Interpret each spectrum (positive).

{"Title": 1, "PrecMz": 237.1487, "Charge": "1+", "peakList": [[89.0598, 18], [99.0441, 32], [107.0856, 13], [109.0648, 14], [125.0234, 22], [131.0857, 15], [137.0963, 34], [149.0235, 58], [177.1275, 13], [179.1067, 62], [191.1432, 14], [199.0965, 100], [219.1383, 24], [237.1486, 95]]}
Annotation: Ion formula C14H21O3+; adduct and structure open. It comes off at 7.4 min.
Peaks: 237.1486: C14H21O3+ precursor | 219.1383: C14H19O2+ loss of H2O | 191.1432: C13H19O+ loss of CH2O2 | 179.1067: C11H15O2+ loss of C3H6O | 177.1275: C12H17O+ loss of C2H4O2 | 137.0963: C9H13O+ | 131.0857: C10H11+ | 125.0234: C6H5O3+ | 109.0648: C7H9O+ | 107.0856: C8H11+ | 99.0441: C5H7O2+

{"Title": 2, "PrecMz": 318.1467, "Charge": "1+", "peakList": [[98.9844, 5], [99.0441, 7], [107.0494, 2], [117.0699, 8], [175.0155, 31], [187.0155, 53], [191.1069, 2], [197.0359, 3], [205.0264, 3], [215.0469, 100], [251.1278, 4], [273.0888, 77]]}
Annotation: Ranked ion formulas (unconfirmed): C14H25NO5P+ (score 0.68, explains 95%). If right, neutral C14H24NO5P, [M+H]+. Assuming C14H25NO5P+: fragment formulas: 273.0888 C12H18O5P+, 215.0469 C9H12O4P+, 187.0155 C7H8O4P+, 175.0155 C6H8O4P+, 117.0699 C9H9+, 99.0441 C5H7O2+, 98.9844 H4O4P+. Losses from the precursor: C2H7N to 273.0888. It comes off at 7.4 min.

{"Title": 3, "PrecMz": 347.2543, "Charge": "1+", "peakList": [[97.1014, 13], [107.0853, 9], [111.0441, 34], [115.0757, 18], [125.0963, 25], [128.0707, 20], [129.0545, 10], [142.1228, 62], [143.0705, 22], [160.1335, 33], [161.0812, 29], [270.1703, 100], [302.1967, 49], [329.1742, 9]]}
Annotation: C17H35N2O5+; most likely C17H31NO5 as [M+NH4]+. No structure assigned. It comes off at 7.4 min.
Peaks: 302.1967: C15H28NO5+ loss of C2H7N | 270.1703: C14H24NO4+ loss of C3H11NO | 161.0812: C7H13O4+ | 160.1335: C8H18NO2+ | 143.0705: C7H11O3+ | 142.1228: C8H16NO+ | 129.0545: C6H9O3+ | 128.0707: C6H10NO2+ | 125.0963: C8H13O+ | 115.0757: C6H11O2+ | 111.0441: C6H7O2+ | 107.0853: C8H11+ | 97.1014: C7H13+

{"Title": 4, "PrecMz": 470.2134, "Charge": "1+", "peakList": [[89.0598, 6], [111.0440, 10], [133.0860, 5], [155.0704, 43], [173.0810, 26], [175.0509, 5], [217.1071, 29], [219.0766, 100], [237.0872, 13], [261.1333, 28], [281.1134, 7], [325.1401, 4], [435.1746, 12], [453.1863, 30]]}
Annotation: Ion formula C21H32N3O9+; adduct and structure open. This scan alone may not settle the call. It comes off at 7.5 min.
Peaks: 453.1863: C21H29N2O9+ loss of NH3 | 281.1134: C13H17N2O5+ | 261.1333: C12H21O6+ | 237.0872: C11H13N2O4+ | 219.0766: C11H11N2O3+ | 217.1071: C10H17O5+ | 175.0509: C9H7N2O2+ | 173.0810: C8H13O4+ | 155.0704: C8H11O3+ | 133.0860: C6H13O3+ | 111.0440: C6H7O2+ | 89.0598: C4H9O2+

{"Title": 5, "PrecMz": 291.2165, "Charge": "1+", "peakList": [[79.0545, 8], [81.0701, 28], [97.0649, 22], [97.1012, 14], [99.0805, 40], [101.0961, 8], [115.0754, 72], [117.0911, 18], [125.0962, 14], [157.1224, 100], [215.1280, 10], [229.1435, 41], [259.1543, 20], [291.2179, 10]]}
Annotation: Best ion formula, uncertain: C15H31O5+. This scan alone may not settle the call. It comes off at 7.5 min.
Peaks: 291.2179: C15H31O5+ precursor | 229.1435: C12H21O4+ loss of C3H10O | 157.1224: C9H17O2+ | 125.0962: C8H13O+ | 117.0911: C6H13O2+ | 115.0754: C6H11O2+ | 101.0961: C6H13O+ | 99.0805: C6H11O+ | 97.1012: C7H13+ | 97.0649: C6H9O+ | 81.0701: C6H9+ | 79.0545: C6H7+

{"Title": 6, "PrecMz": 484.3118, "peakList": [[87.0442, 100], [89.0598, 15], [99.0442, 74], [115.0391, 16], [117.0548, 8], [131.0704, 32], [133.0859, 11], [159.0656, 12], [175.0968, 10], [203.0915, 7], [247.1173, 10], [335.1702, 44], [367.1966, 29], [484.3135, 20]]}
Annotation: Best ion formula, uncertain: C22H46NO10+. It comes off at 7.5 min.
Peaks: 484.3135: C22H46NO10+ precursor | 367.1966: C16H31O9+ | 247.1173: C11H19O6+ | 203.0915: C9H15O5+ | 175.0968: C8H15O4+ | 159.0656: C7H11O4+ | 133.0859: C6H13O3+ | 131.0704: C6H11O3+ | 117.0548: C5H9O3+ | 115.0391: C5H7O3+ | 99.0442: C5H7O2+ | 89.0598: C4H9O2+ | 87.0442: C4H7O2+

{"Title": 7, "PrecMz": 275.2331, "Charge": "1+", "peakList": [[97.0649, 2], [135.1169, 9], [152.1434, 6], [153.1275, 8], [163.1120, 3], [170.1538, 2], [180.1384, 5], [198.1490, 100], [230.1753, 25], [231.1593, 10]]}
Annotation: Best ion formula, uncertain: C14H31N2O3+. It comes off at 7.6 min.
Peaks: 230.1753: C12H24NO3+ loss of C2H7N | 198.1490: C11H20NO2+ loss of C3H11NO | 180.1384: C11H18NO+ loss of C3H13NO2 | 135.1169: C10H15+

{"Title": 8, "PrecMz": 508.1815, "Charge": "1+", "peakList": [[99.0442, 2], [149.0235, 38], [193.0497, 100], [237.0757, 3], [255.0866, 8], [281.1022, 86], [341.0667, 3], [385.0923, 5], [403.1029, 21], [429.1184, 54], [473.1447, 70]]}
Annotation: Tentatively O=C(OCCO)c1ccc(C(=O)OCCOC(=O)c2ccc(C(=O)OCCOCCO)cc2)cc1 or a related isomer (C24H26O11, [M+NH4]+). It comes off at 7.6 min.
Peaks: 473.1447: C24H25O10+ loss of H2O + NH3 | 429.1184: C22H21O9+ loss of C2H9NO2 | 403.1029: C20H19O9+ | 281.1022: C14H17O6+ | 255.0866: C12H15O6+ | 193.0497: C10H9O4+ | 149.0235: C8H5O3+
Ranked candidates for C24H26O11 [M+NH4]+: O=C(OCCO)c1ccc(C(=O)OCCOC(=O)c2ccc(C(=O)OCCOCCO)cc2)cc1 14% | none of these 86%

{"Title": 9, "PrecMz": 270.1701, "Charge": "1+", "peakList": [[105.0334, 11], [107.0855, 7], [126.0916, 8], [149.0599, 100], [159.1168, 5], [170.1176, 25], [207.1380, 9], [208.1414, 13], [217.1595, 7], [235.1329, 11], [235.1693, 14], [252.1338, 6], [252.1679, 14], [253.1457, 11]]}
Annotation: Ion formula C14H24NO4+; adduct and structure open. Some main peaks are unassigned, so the spectrum may be mixed. It comes off at 7.6 min.

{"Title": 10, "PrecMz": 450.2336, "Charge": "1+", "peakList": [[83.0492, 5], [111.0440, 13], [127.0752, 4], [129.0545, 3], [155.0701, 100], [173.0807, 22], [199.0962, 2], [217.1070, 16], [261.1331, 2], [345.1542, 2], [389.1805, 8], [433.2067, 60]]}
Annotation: Likely 1,4,7,14,17,20-hexaoxacyclohexacosane-8,13,21,26-tetrone, O=C1CCCCC(=O)OCCOCCOC(=O)CCCCC(=O)OCCOCCO1 (C20H32O10, [M+NH4]+). Class: Carboxylic acids and derivatives. It comes off at 7.6 min.
Peaks: 433.2067: C20H33O10+ loss of NH3 | 389.1805: C18H29O9+ loss of C2H7NO | 217.1070: C10H17O5+ | 173.0807: C8H13O4+ | 155.0701: C8H11O3+ | 111.0440: C6H7O2+ | 83.0492: C5H7O+
Ranked candidates for C20H32O10 [M+NH4]+: 1,4,7,14,17,20-hexaoxacyclohexacosane-8,13,21,26-tetrone, O=C1CCCCC(=O)OCCOCCOC(=O)CCCCC(=O)OCCOCCO1 73% | none of these 27%

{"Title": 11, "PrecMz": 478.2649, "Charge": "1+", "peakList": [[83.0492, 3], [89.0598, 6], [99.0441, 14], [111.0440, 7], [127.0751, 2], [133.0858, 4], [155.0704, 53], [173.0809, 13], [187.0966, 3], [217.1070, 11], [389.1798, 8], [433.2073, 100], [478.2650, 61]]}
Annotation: Ranked ion formulas (unconfirmed): C22H40NO10+ (score 0.89, explains 100%). Assuming C22H40NO10+: assigned ions: 433.2073 C20H33O10+, 389.1798 C18H29O9+, 217.1070 C10H17O5+, 173.0809 C8H13O4+, 155.0704 C8H11O3+, 111.0440 C6H7O2+, 99.0441 C5H7O2+, 89.0598 C4H9O2+. Losses from the precursor: C2H7N to 433.2073. It comes off at 7.6 min.

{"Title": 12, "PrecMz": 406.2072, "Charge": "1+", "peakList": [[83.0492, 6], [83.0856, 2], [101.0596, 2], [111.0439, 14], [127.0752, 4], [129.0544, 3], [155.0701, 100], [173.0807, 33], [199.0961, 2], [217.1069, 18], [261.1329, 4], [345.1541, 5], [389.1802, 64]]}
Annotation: Tentatively 1,4,7,14,17-pentaoxacyclotricosane-8,13,18,23-tetrone, O=C1CCCCC(=O)OCCOC(=O)CCCCC(=O)OCCOCCO1 (C18H28O9, [M+NH4]+). Class: Carboxylic acids and derivatives. It comes off at 7.6 min.
Peaks: 389.1802: C18H29O9+ loss of NH3 | 345.1541: C16H25O8+ loss of C2H7NO | 261.1329: C12H21O6+ | 217.1069: C10H17O5+ | 173.0807: C8H13O4+ | 155.0701: C8H11O3+ | 127.0752: C7H11O2+ | 111.0439: C6H7O2+ | 83.0492: C5H7O+
Ranked candidates for C18H28O9 [M+NH4]+: 1,4,7,14,17-pentaoxacyclotricosane-8,13,18,23-tetrone, O=C1CCCCC(=O)OCCOC(=O)CCCCC(=O)OCCOCCO1 64% | none of these 36%

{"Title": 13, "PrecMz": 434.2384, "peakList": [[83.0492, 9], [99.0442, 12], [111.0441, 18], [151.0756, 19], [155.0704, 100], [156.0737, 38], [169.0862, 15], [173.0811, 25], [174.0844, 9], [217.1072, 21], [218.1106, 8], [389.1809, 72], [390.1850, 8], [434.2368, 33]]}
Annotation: Best ion formula, uncertain: C20H36NO9+. It comes off at 7.6 min.
Peaks: 434.2368: C20H36NO9+ precursor | 389.1809: C18H29O9+ loss of C2H7N | 217.1072: C10H17O5+ | 173.0811: C8H13O4+ | 169.0862: C9H13O3+ | 155.0704: C8H11O3+ | 151.0756: C9H11O2+ | 111.0441: C6H7O2+ | 99.0442: C5H7O2+ | 83.0492: C5H7O+

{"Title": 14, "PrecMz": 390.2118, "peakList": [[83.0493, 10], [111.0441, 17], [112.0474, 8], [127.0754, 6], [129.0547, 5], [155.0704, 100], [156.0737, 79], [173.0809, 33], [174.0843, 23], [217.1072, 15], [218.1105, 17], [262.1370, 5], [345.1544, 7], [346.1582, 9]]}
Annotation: C18H32NO8+; most likely C18H28O8 as [M+NH4]+. No structure assigned. It comes off at 7.6 min.
Peaks: 345.1544: C16H25O8+ loss of C2H7N | 217.1072: C10H17O5+ | 173.0809: C8H13O4+ | 155.0704: C8H11O3+ | 129.0547: C6H9O3+ | 127.0754: C7H11O2+ | 111.0441: C6H7O2+ | 83.0493: C5H7O+

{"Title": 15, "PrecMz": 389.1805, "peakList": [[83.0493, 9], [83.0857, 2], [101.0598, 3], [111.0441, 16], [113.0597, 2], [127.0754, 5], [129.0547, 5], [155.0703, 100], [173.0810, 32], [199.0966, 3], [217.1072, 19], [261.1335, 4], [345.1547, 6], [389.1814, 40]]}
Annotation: Best ion formula, uncertain: C18H29O9+. It comes off at 7.7 min.
Peaks: 389.1814: C18H29O9+ precursor | 345.1547: C16H25O8+ loss of C2H4O | 217.1072: C10H17O5+ | 173.0810: C8H13O4+ | 155.0703: C8H11O3+ | 129.0547: C6H9O3+ | 127.0754: C7H11O2+ | 111.0441: C6H7O2+ | 83.0493: C5H7O+

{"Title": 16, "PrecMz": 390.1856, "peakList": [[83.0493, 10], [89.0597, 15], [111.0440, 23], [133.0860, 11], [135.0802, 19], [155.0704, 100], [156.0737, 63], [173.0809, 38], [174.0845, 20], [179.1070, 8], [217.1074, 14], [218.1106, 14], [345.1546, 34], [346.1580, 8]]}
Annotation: Best ion formula, uncertain: C18H29O9+. What was isolated is the M+1 isotope of that ion. It comes off at 7.7 min.

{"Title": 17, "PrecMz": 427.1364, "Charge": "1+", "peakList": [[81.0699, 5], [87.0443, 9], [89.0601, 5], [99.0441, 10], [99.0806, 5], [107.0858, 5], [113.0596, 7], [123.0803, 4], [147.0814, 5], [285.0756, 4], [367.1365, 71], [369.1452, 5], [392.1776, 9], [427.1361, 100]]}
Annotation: Best ion formula, uncertain: C18H28KO9+. This ion alone may not settle the call. It comes off at 7.7 min.

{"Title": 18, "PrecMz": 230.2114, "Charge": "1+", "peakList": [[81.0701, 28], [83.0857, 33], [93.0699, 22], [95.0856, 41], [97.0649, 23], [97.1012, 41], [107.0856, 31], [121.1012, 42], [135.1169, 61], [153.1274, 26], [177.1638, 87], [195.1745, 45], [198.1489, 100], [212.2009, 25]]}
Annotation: Ion formula C13H28NO2+; adduct and structure open. It comes off at 7.7 min.
Peaks: 212.2009: C13H26NO+ loss of H2O | 195.1745: C13H23O+ loss of H2O + NH3 | 177.1638: C13H21+ loss of 2 H2O + NH3 | 153.1274: C10H17O+ loss of C3H11NO | 135.1169: C10H15+ loss of C3H13NO2 | 121.1012: C9H13+ | 107.0856: C8H11+ | 97.1012: C7H13+ | 97.0649: C6H9O+ | 95.0856: C7H11+ | 93.0699: C7H9+ | 83.0857: C6H11+ | 81.0701: C6H9+

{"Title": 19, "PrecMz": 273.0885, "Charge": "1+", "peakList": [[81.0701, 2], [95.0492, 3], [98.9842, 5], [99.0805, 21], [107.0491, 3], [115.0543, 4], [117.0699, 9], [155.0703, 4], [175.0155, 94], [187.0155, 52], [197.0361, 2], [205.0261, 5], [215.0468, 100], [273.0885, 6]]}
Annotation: Best ion formula, uncertain: C12H18O5P+. It comes off at 7.7 min.
Peaks: 273.0885: C12H18O5P+ precursor | 215.0468: C9H12O4P+ loss of C3H6O | 205.0261: C7H10O5P+ loss of C5H8 | 187.0155: C7H8O4P+ loss of C5H10O | 175.0155: C6H8O4P+ loss of C6H10O | 117.0699: C9H9+ | 115.0543: C9H7+ | 99.0805: C6H11O+ | 98.9842: H4O4P+

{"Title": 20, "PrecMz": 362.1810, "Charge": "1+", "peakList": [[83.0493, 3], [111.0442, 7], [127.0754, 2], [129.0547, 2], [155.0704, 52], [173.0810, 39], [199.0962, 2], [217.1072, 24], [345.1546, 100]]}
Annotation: Tentatively 1,4,11,14-tetraoxacycloicosane-5,10,15,20-tetrone, O=C1CCCCC(=O)OCCOC(=O)CCCCC(=O)OCCO1 (C16H24O8, [M+NH4]+). Class: Carboxylic acids and derivatives. It comes off at 7.7 min.
Peaks: 345.1546: C16H25O8+ loss of NH3 | 217.1072: C10H17O5+ | 173.0810: C8H13O4+ | 155.0704: C8H11O3+ | 111.0442: C6H7O2+
Ranked candidates for C16H24O8 [M+NH4]+: 1,4,11,14-tetraoxacycloicosane-5,10,15,20-tetrone, O=C1CCCCC(=O)OCCOC(=O)CCCCC(=O)OCCO1 54% | 1,6,11,16-tetraoxacycloicosane-2,5,12,15-tetrone, O=C1CCC(=O)OCCCCOC(=O)CCC(=O)OCCCCO1 3% | none of these 43%

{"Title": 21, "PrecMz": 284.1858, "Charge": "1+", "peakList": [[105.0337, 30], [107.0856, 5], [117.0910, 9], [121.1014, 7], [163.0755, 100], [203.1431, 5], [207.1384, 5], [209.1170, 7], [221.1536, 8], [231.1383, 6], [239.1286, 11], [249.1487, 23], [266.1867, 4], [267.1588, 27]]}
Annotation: C15H26NO4+; most likely C15H22O4 as [M+NH4]+. No structure assigned. Some main peaks are unassigned, so the spectrum may be mixed. It comes off at 7.8 min.

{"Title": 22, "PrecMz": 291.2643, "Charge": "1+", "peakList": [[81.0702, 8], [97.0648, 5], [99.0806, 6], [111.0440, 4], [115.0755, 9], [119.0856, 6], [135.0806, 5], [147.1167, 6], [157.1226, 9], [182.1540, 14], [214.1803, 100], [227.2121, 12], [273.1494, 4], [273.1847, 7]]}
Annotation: Ranked ion formulas (unconfirmed): C15H35N2O3+ (score 0.09, explains 74%). By mass alone: 99.0806 C6H11O+, 81.0702 C6H9+. It comes off at 7.8 min.

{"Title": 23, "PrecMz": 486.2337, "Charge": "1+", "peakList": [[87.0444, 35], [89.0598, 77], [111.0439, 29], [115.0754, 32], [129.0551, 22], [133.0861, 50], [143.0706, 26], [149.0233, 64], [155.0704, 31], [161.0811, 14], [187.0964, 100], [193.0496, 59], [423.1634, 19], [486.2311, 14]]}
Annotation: C23H36NO10+; most likely C23H32O10 as [M+NH4]+. No structure assigned. It comes off at 7.8 min.
Peaks: 486.2311: C23H36NO10+ precursor | 193.0496: C10H9O4+ | 187.0964: C9H15O4+ | 161.0811: C7H13O4+ | 155.0704: C8H11O3+ | 149.0233: C8H5O3+ | 143.0706: C7H11O3+ | 133.0861: C6H13O3+ | 129.0551: C6H9O3+ | 115.0754: C6H11O2+ | 111.0439: C6H7O2+ | 89.0598: C4H9O2+ | 87.0444: C4H7O2+

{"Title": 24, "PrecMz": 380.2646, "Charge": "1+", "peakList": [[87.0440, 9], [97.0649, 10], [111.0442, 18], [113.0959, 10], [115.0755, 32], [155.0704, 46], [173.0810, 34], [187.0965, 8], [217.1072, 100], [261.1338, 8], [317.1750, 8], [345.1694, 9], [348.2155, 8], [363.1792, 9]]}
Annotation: C18H38NO7+; most likely C18H34O7 as [M+NH4]+. No structure assigned. It comes off at 7.9 min.
Peaks: 187.0965: C9H15O4+ | 173.0810: C8H13O4+ | 155.0704: C8H11O3+ | 115.0755: C6H11O2+ | 113.0959: C7H13O+ | 111.0442: C6H7O2+ | 97.0649: C6H9O+ | 87.0440: C4H7O2+

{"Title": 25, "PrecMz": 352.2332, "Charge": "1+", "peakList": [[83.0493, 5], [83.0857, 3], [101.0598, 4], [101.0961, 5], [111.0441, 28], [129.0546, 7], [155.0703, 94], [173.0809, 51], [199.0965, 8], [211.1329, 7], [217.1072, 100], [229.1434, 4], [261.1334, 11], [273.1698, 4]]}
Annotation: C16H34NO7+; most likely C16H30O7 as [M+NH4]+. No structure assigned. Class: Fatty Acyls. It comes off at 7.9 min.
Peaks: 173.0809: C8H13O4+ | 155.0703: C8H11O3+ | 129.0546: C6H9O3+ | 111.0441: C6H7O2+ | 101.0961: C6H13O+ | 83.0493: C5H7O+

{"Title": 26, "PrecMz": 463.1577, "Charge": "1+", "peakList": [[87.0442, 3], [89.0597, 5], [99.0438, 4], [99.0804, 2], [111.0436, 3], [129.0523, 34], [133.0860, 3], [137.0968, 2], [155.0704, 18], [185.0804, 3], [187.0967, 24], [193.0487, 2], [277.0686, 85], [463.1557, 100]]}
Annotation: C21H28NaO10+; most likely C21H28O10 as [M+Na]+. No structure assigned. Class: Carboxylic acids and derivatives. It comes off at 7.9 min.
Peaks: 463.1557: C21H28NaO10+ precursor | 277.0686: C12H14NaO6+ | 187.0967: C9H15O4+ | 155.0704: C8H11O3+ | 129.0523: C4H10NaO3+ | 99.0438: C5H7O2+ | 89.0597: C4H9O2+

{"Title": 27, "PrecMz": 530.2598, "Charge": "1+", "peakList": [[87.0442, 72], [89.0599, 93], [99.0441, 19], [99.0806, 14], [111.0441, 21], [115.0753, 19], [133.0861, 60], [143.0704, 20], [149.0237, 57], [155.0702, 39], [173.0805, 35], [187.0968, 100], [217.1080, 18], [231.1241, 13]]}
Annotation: C25H40NO11+; most likely C25H36O11 as [M+NH4]+. No structure assigned. It comes off at 7.9 min.
Peaks: 217.1080: C10H17O5+ | 187.0968: C9H15O4+ | 173.0805: C8H13O4+ | 155.0702: C8H11O3+ | 149.0237: C8H5O3+ | 143.0704: C7H11O3+ | 133.0861: C6H13O3+ | 115.0753: C6H11O2+ | 111.0441: C6H7O2+ | 99.0806: C6H11O+ | 99.0441: C5H7O2+ | 89.0599: C4H9O2+ | 87.0442: C4H7O2+

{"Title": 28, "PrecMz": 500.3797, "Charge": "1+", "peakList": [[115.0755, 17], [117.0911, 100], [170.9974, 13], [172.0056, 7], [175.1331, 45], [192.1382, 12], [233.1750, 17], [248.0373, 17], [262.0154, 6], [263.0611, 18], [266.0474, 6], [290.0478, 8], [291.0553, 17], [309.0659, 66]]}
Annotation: Likely PPG (8), CC(O)COC(C)COC(C)COC(C)COC(C)COC(C)COC(C)COC(C)CO or a close isomer (C24H50O9, [M+NH4]+). Class: Organooxygen compounds. It comes off at 7.9 min.
Peaks: 233.1750: C12H25O4+ | 192.1382: C12H18NO+ | 175.1331: C9H19O3+ | 117.0911: C6H13O2+ | 115.0755: C6H11O2+
Ranked candidates for C24H50O9 [M+NH4]+: PPG (8), CC(O)COC(C)COC(C)COC(C)COC(C)COC(C)COC(C)COC(C)CO 39% | none of these 61%

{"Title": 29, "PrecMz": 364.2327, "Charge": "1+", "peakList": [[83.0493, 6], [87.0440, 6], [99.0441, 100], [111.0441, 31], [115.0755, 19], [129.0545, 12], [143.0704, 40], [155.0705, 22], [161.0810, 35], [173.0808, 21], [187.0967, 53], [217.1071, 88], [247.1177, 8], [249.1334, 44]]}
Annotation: Ranked ion formulas (unconfirmed): C17H34NO7+ (score 0.87, explains 98%). If right, neutral C17H30O7, [M+NH4]+. Assuming C17H34NO7+: fragment formulas: 249.1334 C11H21O6+, 247.1177 C11H19O6+, 217.1071 C10H17O5+, 187.0967 C9H15O4+, 173.0808 C8H13O4+, 161.0810 C7H13O4+, 155.0705 C8H11O3+, 143.0704 C7H11O3+, 129.0545 C6H9O3+, 115.0755 C6H11O2+, 111.0441 C6H7O2+, 99.0441 C5H7O2+, 87.0440 C4H7O2+, 83.0493 C5H7O+. It comes off at 8.0 min.

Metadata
Source given for the study: environmental samples
Instrument: Q Exactive
Study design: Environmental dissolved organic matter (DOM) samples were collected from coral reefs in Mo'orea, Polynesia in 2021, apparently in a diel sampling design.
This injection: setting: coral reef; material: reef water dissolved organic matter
Data set: Moorea2021 Diel PearlJam Recharge
